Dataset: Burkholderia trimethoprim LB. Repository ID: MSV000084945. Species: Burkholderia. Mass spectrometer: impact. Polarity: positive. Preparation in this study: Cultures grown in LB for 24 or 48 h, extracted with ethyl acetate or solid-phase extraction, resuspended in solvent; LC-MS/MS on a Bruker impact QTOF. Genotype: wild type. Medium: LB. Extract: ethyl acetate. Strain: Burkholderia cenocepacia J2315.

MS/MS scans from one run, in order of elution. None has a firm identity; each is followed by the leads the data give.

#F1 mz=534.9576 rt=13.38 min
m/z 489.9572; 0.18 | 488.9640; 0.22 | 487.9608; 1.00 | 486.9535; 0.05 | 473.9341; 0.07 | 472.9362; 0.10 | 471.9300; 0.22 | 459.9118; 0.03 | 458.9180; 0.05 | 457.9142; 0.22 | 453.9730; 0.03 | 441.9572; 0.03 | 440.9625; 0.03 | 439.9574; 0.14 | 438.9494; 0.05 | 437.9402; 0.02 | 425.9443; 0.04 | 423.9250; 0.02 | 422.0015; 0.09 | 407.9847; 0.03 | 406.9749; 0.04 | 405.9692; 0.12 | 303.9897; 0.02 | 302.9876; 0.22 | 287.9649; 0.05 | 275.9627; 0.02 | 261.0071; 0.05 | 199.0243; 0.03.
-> Reads as inorganic or metal-containing ion. Estimated probability 0.80.

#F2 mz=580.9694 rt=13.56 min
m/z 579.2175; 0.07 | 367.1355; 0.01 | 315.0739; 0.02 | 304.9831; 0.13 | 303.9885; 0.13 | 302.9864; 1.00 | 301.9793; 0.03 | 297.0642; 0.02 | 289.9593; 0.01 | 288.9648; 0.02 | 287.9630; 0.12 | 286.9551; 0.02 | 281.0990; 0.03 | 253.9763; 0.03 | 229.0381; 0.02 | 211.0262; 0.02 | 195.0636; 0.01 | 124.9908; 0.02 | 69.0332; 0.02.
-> Reads as inorganic or metal-containing ion. Estimated probability 0.80.

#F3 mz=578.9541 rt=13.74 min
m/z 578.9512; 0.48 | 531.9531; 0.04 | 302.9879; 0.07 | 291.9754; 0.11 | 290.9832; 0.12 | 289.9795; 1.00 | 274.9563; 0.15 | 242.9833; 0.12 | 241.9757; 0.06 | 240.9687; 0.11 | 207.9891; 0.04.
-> Reads as inorganic or metal-containing ion. Estimated probability 0.65.

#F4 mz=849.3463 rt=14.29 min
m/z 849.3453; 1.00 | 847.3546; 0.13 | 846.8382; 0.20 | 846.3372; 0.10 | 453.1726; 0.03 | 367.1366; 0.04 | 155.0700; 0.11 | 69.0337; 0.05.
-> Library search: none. No confident formula. Small ions: 155.0700 C8H11O3+, 69.0337 C4H5O+.

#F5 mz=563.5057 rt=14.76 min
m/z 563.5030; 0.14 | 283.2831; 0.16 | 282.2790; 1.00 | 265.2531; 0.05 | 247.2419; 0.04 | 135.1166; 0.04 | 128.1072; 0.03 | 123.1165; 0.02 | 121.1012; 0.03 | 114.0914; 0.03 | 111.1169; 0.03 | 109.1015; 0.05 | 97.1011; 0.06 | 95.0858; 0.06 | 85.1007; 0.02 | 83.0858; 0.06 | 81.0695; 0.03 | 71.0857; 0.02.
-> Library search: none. No confident formula. Small ions: 97.1011 C7H13+, 95.0858 C7H11+, 83.0858 C6H11+.

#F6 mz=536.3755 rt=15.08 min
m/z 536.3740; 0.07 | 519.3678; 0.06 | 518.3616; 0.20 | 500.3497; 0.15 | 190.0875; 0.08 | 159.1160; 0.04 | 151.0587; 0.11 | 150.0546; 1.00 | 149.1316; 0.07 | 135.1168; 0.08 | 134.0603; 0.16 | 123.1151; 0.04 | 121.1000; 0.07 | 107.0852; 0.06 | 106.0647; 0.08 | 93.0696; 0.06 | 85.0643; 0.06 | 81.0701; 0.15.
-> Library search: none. No confident formula. Small ions: 135.1168 C10H15+, 107.0852 C8H11+, 106.0647 C7H8N+, 93.0696 C7H9+, 85.0643 C5H9O+, 81.0701 C6H9+.

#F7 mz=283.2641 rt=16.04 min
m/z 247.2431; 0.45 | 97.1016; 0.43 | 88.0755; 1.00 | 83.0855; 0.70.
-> Ion C18H35O2+, likely [M+H]+ of C18H34O2; structure open.

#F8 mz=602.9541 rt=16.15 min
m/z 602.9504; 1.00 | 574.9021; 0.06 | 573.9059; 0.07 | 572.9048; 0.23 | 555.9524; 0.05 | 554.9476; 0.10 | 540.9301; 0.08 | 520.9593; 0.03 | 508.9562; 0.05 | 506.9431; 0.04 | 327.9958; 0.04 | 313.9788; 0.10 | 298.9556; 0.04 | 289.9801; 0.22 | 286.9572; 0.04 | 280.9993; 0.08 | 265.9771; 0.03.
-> Reads as inorganic or metal-containing ion. Estimated probability 0.65.

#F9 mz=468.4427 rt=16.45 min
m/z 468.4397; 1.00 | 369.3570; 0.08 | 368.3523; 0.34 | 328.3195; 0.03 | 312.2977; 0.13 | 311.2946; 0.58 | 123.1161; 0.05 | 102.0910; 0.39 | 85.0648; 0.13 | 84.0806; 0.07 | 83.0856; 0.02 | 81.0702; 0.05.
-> [M+H]+ of C29H57NO3; a weak lead is CCCCCCCCCCCCCCCCCC(=O)OCCN1C(C)(C)CC(O)CC1(C)C or something close to it. Estimated probability 0.60.
Peak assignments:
81.0702: C6H9+
84.0806: C5H10N+
85.0648: C5H9O+
102.0910: C5H12NO+
123.1161: C9H15+
311.2946: C20H39O2+
368.3523: C23H46NO2+
468.4397: C29H58NO3+ (precursor)
Candidates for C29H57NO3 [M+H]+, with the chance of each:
CCCCCCCCCCCCCCCCCC(=O)OCCN1C(C)(C)CC(O)CC1(C)C, p=0.60
something else, p=0.40

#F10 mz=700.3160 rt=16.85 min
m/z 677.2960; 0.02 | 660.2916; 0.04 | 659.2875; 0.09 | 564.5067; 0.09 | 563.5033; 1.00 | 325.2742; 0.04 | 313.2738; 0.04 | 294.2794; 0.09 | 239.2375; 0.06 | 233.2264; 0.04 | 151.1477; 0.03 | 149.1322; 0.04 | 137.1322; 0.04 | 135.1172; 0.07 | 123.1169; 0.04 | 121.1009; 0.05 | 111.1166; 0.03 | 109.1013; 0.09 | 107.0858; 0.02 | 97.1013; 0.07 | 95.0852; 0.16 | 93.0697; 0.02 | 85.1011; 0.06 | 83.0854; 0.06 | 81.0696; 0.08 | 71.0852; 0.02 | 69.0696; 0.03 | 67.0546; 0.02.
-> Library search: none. No confident formula. Small ions: 135.1172 C10H15+, 121.1009 C9H13+, 109.1013 C8H13+, 97.1013 C7H13+, 95.0852 C7H11+, 85.1011 C6H13+, 83.0854 C6H11+, 81.0696 C6H9+.

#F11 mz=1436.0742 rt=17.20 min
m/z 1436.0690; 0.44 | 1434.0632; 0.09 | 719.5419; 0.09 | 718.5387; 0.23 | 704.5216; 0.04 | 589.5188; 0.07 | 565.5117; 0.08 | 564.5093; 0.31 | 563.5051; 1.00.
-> Best ion formula, uncertain: C78H153N2O16P2+. Another ion of the same compound would help confirm this. Much of the strong signal is not assigned to this ion.

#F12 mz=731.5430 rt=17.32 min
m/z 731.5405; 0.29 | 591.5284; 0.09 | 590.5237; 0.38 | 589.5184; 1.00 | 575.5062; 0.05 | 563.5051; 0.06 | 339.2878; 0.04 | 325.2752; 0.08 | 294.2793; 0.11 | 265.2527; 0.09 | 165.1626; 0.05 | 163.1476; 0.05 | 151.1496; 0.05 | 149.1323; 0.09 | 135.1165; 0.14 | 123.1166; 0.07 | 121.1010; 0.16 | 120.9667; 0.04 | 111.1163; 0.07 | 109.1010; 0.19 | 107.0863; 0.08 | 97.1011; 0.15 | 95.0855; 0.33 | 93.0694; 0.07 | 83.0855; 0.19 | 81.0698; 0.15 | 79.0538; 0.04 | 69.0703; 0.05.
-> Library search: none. No confident formula. Small ions: 149.1323 C11H17+, 135.1165 C10H15+, 123.1166 C9H15+, 121.1010 C9H13+, 111.1163 C8H15+, 109.1010 C8H13+, 97.1011 C7H13+, 95.0855 C7H11+, 93.0694 C7H9+, 83.0855 C6H11+, 81.0698 C6H9+.

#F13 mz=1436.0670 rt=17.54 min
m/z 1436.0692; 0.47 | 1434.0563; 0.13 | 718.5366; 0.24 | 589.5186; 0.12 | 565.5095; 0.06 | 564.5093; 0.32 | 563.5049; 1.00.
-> Best ion formula, uncertain: C78H153N2O16P2+. Another ion of the same compound would help confirm this. Much of the strong signal is not assigned to this ion.

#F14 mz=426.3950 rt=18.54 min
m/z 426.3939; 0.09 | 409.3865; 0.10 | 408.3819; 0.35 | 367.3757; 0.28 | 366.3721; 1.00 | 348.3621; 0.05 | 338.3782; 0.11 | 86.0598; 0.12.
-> Ion C26H52NO3+, likely [M+H]+ of C26H51NO3; structure open. Estimated probability 0.86.
Peak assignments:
86.0598: C4H8NO+
338.3782: C23H48N+
348.3621: C24H46N+
366.3721: C24H48NO+
426.3939: C26H52NO3+ (precursor)
Candidates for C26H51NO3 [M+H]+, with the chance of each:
CCCCCCCCCCCCCCCCCCCCCC(=O)C(CO)NC(C)=O (in silico), p=0.12
something else, p=0.88

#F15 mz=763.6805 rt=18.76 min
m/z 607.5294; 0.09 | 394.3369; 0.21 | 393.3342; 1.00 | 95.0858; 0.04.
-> Best ion formula, uncertain: C46H92NaO6+. Estimated probability 0.68.
Peak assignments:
95.0858: C7H11+
393.3342: C23H46NaO3+

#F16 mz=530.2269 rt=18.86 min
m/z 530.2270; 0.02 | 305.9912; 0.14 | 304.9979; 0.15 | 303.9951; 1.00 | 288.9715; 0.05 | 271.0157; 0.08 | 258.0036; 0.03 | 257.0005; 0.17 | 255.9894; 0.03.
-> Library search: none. Candidate ion formulas, none certain: C19H43NNaO10P2+ 0.18.

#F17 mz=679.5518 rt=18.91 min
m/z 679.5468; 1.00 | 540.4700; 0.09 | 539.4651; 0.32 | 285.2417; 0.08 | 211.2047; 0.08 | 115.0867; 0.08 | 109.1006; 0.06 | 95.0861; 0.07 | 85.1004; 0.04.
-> Best ion formula, uncertain: C39H76NaO7+.
Peak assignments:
85.1004: C6H13+
95.0861: C7H11+
109.1006: C8H13+
211.2047: C14H27O+
285.2417: C17H33O3+
679.5468: C39H76NaO7+ (precursor)

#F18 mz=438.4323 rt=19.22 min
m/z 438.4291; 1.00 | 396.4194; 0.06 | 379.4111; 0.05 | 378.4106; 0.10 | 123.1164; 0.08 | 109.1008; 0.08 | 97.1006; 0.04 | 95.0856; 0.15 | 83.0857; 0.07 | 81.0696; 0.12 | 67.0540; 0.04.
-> A weak lead: Cer 28:0;O2, C28H57NO3, [M+H-H2O]+. Another ion of the same compound would help confirm this. Estimated probability 0.51.
Peak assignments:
67.0540: C5H7+
81.0696: C6H9+
83.0857: C6H11+
95.0856: C7H11+
97.1006: C7H13+
109.1008: C8H13+
123.1164: C9H15+
396.4194: C26H54NO+
438.4291: C28H56NO2+ (precursor)

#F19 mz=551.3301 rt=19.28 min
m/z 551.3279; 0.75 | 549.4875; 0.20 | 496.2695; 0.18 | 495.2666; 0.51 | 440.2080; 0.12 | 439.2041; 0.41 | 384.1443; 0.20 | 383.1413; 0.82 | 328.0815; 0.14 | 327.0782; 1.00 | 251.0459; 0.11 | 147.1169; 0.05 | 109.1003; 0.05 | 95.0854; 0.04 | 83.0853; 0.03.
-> [M+H]+ of C34H47O4P; best candidate, uncertain: bis(2,4-ditert-butylphenyl) phenyl phosphate, CC(C)(C)c1ccc(OP(=O)(Oc2ccccc2)Oc2ccc(C(C)(C)C)cc2C(C)(C)C)c(C(C)(C)C)c1. Estimated probability 0.68.
Peak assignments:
109.1003: C8H13+
147.1169: C11H15+
251.0459: C12H12O4P+
327.0782: C18H16O4P+
383.1413: C22H24O4P+
439.2041: C26H32O4P+
495.2666: C30H40O4P+
551.3279: C34H48O4P+ (precursor)
Candidates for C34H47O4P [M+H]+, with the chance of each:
bis(2,4-ditert-butylphenyl) phenyl phosphate, CC(C)(C)c1ccc(OP(=O)(Oc2ccccc2)Oc2ccc(C(C)(C)C)cc2C(C)(C)C)c(C(C)(C)C)c1, p=0.68
something else, p=0.32
